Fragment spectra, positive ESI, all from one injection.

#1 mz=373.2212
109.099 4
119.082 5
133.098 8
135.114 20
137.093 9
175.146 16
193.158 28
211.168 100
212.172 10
Ion C19H33O7+, likely [M+H]+ of C19H32O7; structure open. This scan alone may not settle the call. Confidence 0.75. It comes off at 2.8 min.
Fragment ions: 211.168 C13H23O2+ | 193.158 C13H21O+ | 175.146 C13H19+

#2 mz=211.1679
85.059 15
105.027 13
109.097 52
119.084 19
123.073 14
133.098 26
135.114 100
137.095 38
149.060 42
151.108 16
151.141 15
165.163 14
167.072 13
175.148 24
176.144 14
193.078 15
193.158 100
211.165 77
Precursor loses H2O to 193.158, CH2O2 to 165.163. Small ions: 165.163 C12H21+. It comes off at 2.8 min.

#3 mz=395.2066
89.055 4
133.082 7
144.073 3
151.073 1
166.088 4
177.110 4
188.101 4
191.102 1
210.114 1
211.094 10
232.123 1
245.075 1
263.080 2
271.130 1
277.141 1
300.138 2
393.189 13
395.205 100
Tentative composition C19H32NaO7+. This ion alone may not settle the call. It comes off at 2.8 min.

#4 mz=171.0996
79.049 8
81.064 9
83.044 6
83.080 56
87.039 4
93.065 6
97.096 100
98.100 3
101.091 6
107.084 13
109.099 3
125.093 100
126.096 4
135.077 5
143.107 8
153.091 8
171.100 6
The ion is C9H15O3+. This scan alone may not settle the call. Some main peaks are unassigned, so the spectrum may be mixed. It comes off at 2.8 min.

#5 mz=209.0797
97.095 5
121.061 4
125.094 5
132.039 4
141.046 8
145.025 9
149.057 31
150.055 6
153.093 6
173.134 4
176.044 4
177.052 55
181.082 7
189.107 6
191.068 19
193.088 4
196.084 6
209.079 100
Tentative composition C11H13O4+. Confidence 0.89. It comes off at 2.8 min.
Fragment ions: 209.079 C11H13O4+ (precursor) | 191.068 C11H11O3+ (H2O lost) | 177.052 C10H9O3+ (CH4O lost) | 149.057 C9H9O2+ (C2H4O2 lost) | 125.094 C8H13O+ (C3O3 lost)

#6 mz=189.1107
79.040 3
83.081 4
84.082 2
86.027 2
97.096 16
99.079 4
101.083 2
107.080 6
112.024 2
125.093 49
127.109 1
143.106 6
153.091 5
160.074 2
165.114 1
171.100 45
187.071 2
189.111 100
Tentatively Azelaic acid, O=C(O)CCCCCCCC(=O)O (C9H16O4, [M+H]+). It comes off at 2.8 min.

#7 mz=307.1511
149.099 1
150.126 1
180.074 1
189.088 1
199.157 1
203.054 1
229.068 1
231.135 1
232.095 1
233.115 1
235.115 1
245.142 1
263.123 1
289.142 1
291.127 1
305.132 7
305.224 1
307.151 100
Tentative composition C15H24NaO5+. It comes off at 2.8 min.

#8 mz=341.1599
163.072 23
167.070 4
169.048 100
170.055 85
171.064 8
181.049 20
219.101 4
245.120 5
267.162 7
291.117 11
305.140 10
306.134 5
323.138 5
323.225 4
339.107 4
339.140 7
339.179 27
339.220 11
Precursor loses 2 H2O to 305.140. Candidate ion formulas, none certain: C18H21N4O3+, score 0.26. It comes off at 2.8 min.

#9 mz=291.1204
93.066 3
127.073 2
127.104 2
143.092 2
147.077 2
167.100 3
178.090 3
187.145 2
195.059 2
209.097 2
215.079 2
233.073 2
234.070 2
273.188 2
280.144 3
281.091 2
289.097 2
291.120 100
Tentative composition C16H19O5+. The call may need more than this one scan. It comes off at 2.8 min.

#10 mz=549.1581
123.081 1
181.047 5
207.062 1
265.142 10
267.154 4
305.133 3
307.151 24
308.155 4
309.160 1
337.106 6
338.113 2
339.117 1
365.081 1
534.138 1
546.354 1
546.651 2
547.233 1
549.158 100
Tentative composition C24H30NaO13+. This ion alone may not settle the call. Confidence 0.70. It comes off at 2.9 min.
Fragment ions: 549.158 C24H30NaO13+ (precursor) | 339.117 C18H20NaO5+ | 305.133 C15H22NaO5+ | 267.154 C13H24NaO4+ | 207.062 C9H12NaO4+ | 123.081 C8H11O+

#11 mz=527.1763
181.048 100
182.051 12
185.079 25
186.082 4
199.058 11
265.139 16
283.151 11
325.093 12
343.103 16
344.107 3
Tentatively COc1cc(C(=O)OCC2OC(Oc3cc(OC)c(OC)c(OC)c3)C(O)C(O)C2O)cc(OC)c1O or a related isomer (C24H30O13, [M+H]+). Class: Tannins. Confidence 0.53. It comes off at 2.9 min.
Ranked candidates for C24H30O13 [M+H]+: 12% COc1cc(C(=O)OCC2OC(Oc3cc(OC)c(OC)c(OC)c3)C(O)C(O)C2O)cc(OC)c1O | 4% COc1cc(OC)c(OC2OC(COC(=O)c3cc(OC)c(O)c(OC)c3)C(O)C(O)C2O)c(OC)c1 (in silico) | 84% none of these
Fragment ions: 343.103 C15H19O9+ | 325.093 C15H17O8+ | 283.151 C15H23O5+ | 199.058 C9H11O5+ | 185.079 C9H13O4+ | 181.048 C9H9O4+

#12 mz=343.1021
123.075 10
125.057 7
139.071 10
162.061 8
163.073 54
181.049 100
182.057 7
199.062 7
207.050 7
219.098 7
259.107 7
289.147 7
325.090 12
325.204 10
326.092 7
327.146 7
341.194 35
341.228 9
Tentative composition C15H19O9+. Confidence 0.56. It comes off at 2.9 min.
Fragment ions: 325.090 C15H17O8+ (H2O lost) | 207.050 C7H11O7+ | 181.049 C9H9O4+ | 163.073 C10H11O2+

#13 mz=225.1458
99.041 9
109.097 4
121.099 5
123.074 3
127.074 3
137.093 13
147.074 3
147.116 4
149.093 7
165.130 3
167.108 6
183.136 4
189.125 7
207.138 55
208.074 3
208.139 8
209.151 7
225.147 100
Ion C13H21O3+, likely [M+H]+ of C13H20O3; structure open. This scan alone may not settle the call. Confidence 0.88. It comes off at 2.9 min.
Fragment ions: 225.147 C13H21O3+ (precursor) | 207.138 C13H19O2+ (H2O lost) | 189.125 C13H17O+ (2 H2O lost) | 183.136 C11H19O2+ (C2H2O lost) | 147.116 C11H15+ (C2H6O3 lost) | 127.074 C7H11O2+ (C6H10O lost) | 121.099 C9H13+

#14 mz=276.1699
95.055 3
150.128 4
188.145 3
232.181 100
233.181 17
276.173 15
The ion is C15H22N3O2+. This scan alone may not settle the call. Confidence 0.93. It comes off at 2.9 min.
Ranked candidates for C15H21N3O2 [M+H]+: 10% CCCCCc1cccn1C(Cc1cnc[nH]1)C(=O)O (in silico) | 90% none of these
Fragment ions: 232.181 C14H22N3+ (CO2 lost) | 150.128 C10H16N+

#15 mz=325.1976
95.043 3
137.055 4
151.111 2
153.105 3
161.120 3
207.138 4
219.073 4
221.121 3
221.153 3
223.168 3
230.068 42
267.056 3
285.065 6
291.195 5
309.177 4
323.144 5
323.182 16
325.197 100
Tentative composition C16H30NaO5+. This scan alone may not settle the call. It comes off at 2.9 min.

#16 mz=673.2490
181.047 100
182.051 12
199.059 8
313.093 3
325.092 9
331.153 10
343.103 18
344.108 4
Tentative composition C34H41O14+. Class: Tannins. Confidence 0.88. It comes off at 3.0 min.
Fragment ions: 343.103 C15H19O9+ | 331.153 C19H23O5+ | 325.092 C15H17O8+ | 199.059 C9H11O5+ | 181.047 C9H9O4+

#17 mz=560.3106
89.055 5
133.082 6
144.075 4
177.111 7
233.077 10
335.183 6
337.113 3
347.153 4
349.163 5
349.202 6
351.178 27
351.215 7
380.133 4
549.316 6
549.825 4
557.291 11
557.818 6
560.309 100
Tentative composition C27H46NO11+. This scan alone may not settle the call. Confidence 0.68. It comes off at 3.0 min.
Ranked candidates for C27H42O11 [M+NH4]+: 28% Cortolone-3-glucuronide, CC12CC(OC3OC(C(=O)O)C(O)C(O)C3O)CCC1CCC1C2C(=O)CC2(C)C1CCC2(O)C(O)CO | 11% CC12CCC(OC3OC(C(=O)O)C(O)C(O)C3O)CC1CCC1C2C(=O)CC2(C)C1CCC2(O)C(O)CO | 61% none of these
Fragment ions: 560.309 C27H46NO11+ (precursor) | 351.215 C20H31O5+ | 351.178 C19H27O6+ | 349.202 C20H29O5+ | 347.153 C12H27O11+ | 337.113 C13H21O10+ | 335.183 C19H27O5+ | 177.111 C8H17O4+

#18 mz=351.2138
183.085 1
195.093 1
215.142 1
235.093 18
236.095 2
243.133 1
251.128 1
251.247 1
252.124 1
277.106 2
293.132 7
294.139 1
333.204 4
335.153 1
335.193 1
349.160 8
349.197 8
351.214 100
Tentative composition C20H31O5+. This scan alone may not settle the call. It comes off at 3.0 min.

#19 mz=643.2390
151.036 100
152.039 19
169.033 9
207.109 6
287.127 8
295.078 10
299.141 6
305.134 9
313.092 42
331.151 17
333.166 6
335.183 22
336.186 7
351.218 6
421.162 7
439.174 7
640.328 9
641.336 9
Tentative composition C33H39O13+. Some main peaks are unassigned, so the spectrum may be mixed. It comes off at 3.0 min.

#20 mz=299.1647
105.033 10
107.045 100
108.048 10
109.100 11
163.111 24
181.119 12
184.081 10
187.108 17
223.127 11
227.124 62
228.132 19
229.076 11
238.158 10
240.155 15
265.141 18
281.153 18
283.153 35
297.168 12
The ion is C19H23O3+. This scan alone may not settle the call. Some main peaks are unassigned, so the spectrum may be mixed. It comes off at 3.0 min.

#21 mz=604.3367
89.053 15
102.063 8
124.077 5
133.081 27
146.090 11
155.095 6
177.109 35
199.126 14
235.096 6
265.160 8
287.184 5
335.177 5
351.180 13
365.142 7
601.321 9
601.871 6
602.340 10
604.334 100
Small ions: 146.090 C5H12N3O2+, 124.077 C7H10NO+. It comes off at 3.0 min.

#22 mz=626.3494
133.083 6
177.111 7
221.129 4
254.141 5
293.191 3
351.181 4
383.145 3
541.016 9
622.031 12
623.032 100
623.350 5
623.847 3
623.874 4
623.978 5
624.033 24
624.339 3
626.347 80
Tentative composition C32H52NO11+. This scan alone may not settle the call. Some main peaks are unassigned, so the spectrum may be mixed. It comes off at 3.0 min.

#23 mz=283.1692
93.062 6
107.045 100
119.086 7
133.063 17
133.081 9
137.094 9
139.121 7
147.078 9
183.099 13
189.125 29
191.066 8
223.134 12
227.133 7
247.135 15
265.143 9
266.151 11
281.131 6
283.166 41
Tentative composition C19H23O2+. This scan alone may not settle the call. Some main peaks are unassigned, so the spectrum may be mixed. It comes off at 3.0 min.

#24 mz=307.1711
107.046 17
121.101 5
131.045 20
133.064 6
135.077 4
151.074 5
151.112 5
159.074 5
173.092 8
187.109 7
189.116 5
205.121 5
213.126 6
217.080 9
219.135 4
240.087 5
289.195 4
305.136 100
The ion is C21H23O2+. This scan alone may not settle the call. Some main peaks are unassigned, so the spectrum may be mixed. It comes off at 3.0 min.

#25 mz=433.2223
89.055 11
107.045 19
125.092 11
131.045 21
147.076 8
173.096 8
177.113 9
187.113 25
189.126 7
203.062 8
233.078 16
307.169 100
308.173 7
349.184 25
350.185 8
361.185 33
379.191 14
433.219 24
Ion C24H33O7+, likely [M+H]+ of C24H32O7; structure open. This scan alone may not settle the call. Confidence 0.93. It comes off at 3.0 min.
Fragment ions: 433.219 C24H33O7+ (precursor) | 379.191 C24H27O4+ (3 H2O lost) | 307.169 C21H23O2+ | 233.078 C13H13O4+ | 189.126 C13H17O+ | 187.113 C13H15O+ | 173.096 C12H13O+

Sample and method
Species: Homo sapiens
MS platform: maXis
Sample: clinical group: healthy; material: skin
Study: DrugMetabolism
Tags: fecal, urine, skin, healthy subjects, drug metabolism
